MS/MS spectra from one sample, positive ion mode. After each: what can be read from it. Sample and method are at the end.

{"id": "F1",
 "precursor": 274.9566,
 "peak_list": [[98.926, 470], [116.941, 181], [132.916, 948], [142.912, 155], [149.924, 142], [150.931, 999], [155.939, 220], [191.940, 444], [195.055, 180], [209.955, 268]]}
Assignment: Reads as inorganic or metal-containing ion. Retention 0.8 min.

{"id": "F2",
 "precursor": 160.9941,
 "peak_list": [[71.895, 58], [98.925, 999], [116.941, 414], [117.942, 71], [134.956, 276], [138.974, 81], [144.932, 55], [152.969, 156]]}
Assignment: Reads as inorganic or metal-containing ion. Retention 2.1 min.

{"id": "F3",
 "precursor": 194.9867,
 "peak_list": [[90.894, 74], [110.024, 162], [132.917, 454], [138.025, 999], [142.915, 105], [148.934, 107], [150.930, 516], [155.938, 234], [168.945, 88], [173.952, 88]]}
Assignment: Reads as inorganic or metal-containing ion. Retention 2.5 min.

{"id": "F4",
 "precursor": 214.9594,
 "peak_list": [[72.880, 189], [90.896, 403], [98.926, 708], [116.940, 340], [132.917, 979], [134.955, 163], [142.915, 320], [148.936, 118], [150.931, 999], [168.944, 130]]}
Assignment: Reads as inorganic or metal-containing ion. Retention 3.8 min.

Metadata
MS platform: impact HD
This injection: run type: blank
Project: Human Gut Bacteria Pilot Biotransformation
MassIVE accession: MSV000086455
